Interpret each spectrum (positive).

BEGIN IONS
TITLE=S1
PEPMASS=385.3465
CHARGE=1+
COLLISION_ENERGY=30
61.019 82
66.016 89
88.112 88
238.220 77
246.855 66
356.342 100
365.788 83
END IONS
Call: Best ion formula, uncertain: C27H45O+. Some main peaks are unassigned, so the spectrum may be mixed. Retention time: 22.9 min.

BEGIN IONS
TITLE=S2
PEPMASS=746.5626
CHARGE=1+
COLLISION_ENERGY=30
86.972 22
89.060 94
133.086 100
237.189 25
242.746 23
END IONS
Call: Ion C37H80NO13+, likely [M+NH4]+ of C37H76O13; structure open. Retention time: 22.9 min.
Chance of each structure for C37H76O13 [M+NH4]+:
CCCCCCCCCCCCCOCCOCCOCCOCCOCCOCCOCCOCCOCCOCCOCCOCCO (0.09)
CCCCCCC(CCCCC)COCCOCCOCCOCCOCCOCCOCCOCCOCCOCCOCCOCCO (0.03)
none of these (0.88)
Annotated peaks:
133.086: C6H13O3+
89.060: C4H9O2+

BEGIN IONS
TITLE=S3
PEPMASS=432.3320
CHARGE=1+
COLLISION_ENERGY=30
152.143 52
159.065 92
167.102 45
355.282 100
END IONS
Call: Best ion formula, uncertain: C23H46NO6+. Retention time: 22.9 min.

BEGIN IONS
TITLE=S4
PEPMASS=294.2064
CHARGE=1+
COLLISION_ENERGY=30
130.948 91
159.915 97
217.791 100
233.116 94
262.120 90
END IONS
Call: Best ion formula, uncertain: C17H28NO3+. A better scan would help confirm this. Some main peaks are unassigned, so the spectrum may be mixed. Retention time: 22.9 min.

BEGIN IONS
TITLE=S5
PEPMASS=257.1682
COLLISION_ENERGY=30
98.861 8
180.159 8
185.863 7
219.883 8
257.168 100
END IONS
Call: Best ion formula, uncertain: C13H25N2OS+. A better scan would help confirm this. Retention time: 23.0 min.

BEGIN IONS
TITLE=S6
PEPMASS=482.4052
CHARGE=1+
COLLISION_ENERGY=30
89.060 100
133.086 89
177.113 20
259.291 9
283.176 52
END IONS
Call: Tentatively CCCCCCCCCCCCCOCCOCCOCCOCCOCCOCCO or a related isomer (C25H52O7, [M+NH4]+). Likely class: Organooxygen compounds. Retention time: 23.0 min.
Chance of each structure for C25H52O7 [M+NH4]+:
CCCCCCCCCCCCCOCCOCCOCCOCCOCCOCCO (0.32)
none of these (0.68)

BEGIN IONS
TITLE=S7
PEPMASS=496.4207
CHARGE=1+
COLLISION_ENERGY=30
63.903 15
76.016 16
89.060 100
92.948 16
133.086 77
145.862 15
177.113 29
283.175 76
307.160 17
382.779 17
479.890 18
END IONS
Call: Ion C26H58NO7+, likely [M+NH4]+ of C26H54O7; structure open. Retention time: 23.0 min.
Chance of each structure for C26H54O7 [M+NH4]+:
3,6,9,12,15,18-Hexaoxadotriacontan-1-ol, CCCCCCCCCCCCCCOCCOCCOCCOCCOCCOCCO (0.30)
CCCCCCCCCCCCC(C)OCCOCCOCCOCCOCCOCCO (in silico) (0.07)
none of these (0.63)
Annotated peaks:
283.175: C12H27O7+

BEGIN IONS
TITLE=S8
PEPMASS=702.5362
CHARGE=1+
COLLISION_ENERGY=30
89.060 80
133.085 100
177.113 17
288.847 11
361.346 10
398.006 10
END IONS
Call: Ion C35H76NO12+, likely [M+NH4]+ of C35H72O12; structure open. Likely class: Organooxygen compounds. Retention time: 23.0 min.
Chance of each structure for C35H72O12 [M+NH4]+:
CCCCCCCCCCCCCOCCOCCOCCOCCOCCOCCOCCOCCOCCOCCOCCO (0.46)
CC(C)CCCCCCCCCCOCCOCCOCCOCCOCCOCCOCCOCCOCCOCCOCCO (0.04)
none of these (0.50)
Annotated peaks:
361.346: C25H45O+
177.113: C8H17O4+
133.085: C6H13O3+
89.060: C4H9O2+

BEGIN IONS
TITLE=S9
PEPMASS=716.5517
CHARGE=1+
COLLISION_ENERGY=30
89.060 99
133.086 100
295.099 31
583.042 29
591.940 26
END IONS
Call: Ion C36H78NO12+, likely [M+NH4]+ of C36H74O12; structure open. Retention time: 23.0 min.
Annotated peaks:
133.086: C6H13O3+
89.060: C4H9O2+

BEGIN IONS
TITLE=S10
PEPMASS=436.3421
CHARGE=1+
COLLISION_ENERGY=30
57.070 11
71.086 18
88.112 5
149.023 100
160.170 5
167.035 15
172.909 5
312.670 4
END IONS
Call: Ion C26H46NO4+, likely [M+NH4]+ of C26H42O4; structure open. Likely class: Benzene and substituted derivatives. Retention time: 23.0 min.
Chance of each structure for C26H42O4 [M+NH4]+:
Dinonyl phthalate, CCCCCCCCCOC(=O)c1ccccc1C(=O)OCCCCCCCCC (0.11)
Octyl decyl phthalate, CCCCCCCCCCOC(=O)c1ccccc1C(=O)OCCCCCCCC (0.05)
1-O-heptyl 2-O-undecyl benzene-1,2-dicarboxylate, CCCCCCCCCCCOC(=O)c1ccccc1C(=O)OCCCCCCC (0.04)
bis(2-ethylheptyl) benzene-1,2-dicarboxylate, CCCCCC(CC)COC(=O)c1ccccc1C(=O)OCC(CC)CCCCC (0.03)
none of these (0.77)
Annotated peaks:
167.035: C8H7O4+
160.170: C9H22NO+
149.023: C8H5O3+
71.086: C5H11+
57.070: C4H9+

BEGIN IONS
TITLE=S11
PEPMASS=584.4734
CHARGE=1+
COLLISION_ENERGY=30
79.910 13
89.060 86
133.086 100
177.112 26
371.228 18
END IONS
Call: Tentatively CCCCCCCCCCCCCCOCCOCCOCCOCCOCCOCCOCCOCCO or a related isomer (C30H62O9, [M+NH4]+). Likely class: Organooxygen compounds. Retention time: 23.0 min.
Chance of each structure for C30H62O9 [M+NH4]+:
CCCCCCCCCCCCCCOCCOCCOCCOCCOCCOCCOCCOCCO (0.60)
none of these (0.40)
Annotated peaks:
177.112: C8H17O4+
133.086: C6H13O3+
89.060: C4H9O2+

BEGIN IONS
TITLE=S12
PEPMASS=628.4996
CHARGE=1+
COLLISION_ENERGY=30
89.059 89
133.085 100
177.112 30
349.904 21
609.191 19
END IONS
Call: Ion C32H70NO10+, likely [M+NH4]+ of C32H66O10; structure open. Likely class: Organooxygen compounds. Retention time: 23.0 min.
Chance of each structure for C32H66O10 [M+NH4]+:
CCCCCCCCCCCCCCOCCOCCOCCOCCOCCOCCOCCOCCOCCO (0.28)
CCCCCCCCOCCOCCOCCOCCOCCOCCOCCOCCOCCOCCCCCC (0.05)
CCCCCCCOCCOCCOCCOCCOCCOCCOCCOCCOCCOCCCCCCC (0.04)
none of these (0.63)
Annotated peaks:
177.112: C8H17O4+
133.085: C6H13O3+
89.059: C4H9O2+

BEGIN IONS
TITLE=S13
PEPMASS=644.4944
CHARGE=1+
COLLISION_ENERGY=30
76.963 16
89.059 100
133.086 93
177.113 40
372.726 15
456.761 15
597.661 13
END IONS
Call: Ion C32H70NO11+, likely [M+NH4]+ of C32H66O11; structure open. Likely class: Organooxygen compounds. Retention time: 23.0 min.
Chance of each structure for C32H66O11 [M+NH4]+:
CCCCCCCCCCCCOCCOCCOCCOCCOCCOCCOCCOCCOCCOCCO (0.37)
CC(C)CC(C)CC(CC(C)C)OCCOCCOCCOCCOCCOCCOCCOCCOCCOCCO (0.06)
CCCCCCCCCCC(C)OCCOCCOCCOCCOCCOCCOCCOCCOCCOCCO (in silico) (0.04)
none of these (0.53)
Annotated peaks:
177.113: C8H17O4+
133.086: C6H13O3+
89.059: C4H9O2+

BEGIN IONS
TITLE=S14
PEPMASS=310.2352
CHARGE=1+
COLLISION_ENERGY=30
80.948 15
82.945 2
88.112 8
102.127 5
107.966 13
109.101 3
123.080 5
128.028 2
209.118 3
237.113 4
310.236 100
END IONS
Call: Composition C16H33NNaO3+; not identified further. This ion alone may not settle the call. Retention time: 23.0 min.

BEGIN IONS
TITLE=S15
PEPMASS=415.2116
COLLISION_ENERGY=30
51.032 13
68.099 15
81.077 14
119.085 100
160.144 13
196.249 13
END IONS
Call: Best ion formula, uncertain: C24H31O6+. Retention time: 23.0 min.
Chance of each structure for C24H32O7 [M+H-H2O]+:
Schizandrin, COc1cc2c(c(OC)c1OC)-c1c(cc(OC)c(OC)c1OC)CC(C)(O)C(C)C2 (0.29)
none of these (0.71)
Annotated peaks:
119.085: C9H11+

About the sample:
Organism or sample type: Caenorhabditis elegans
MS platform: Thermo Orbitrap ID-X Tribrid
Genotype: osm-8(dr170) mutant
Material: whole worms (day 1 adults)
Method: positive mode lipidomics, C18
Medium: NGM plates with OP50, 51 mM NaCl
Time: day 1 adult
Run details: sample source: C.Elegans tissue
Data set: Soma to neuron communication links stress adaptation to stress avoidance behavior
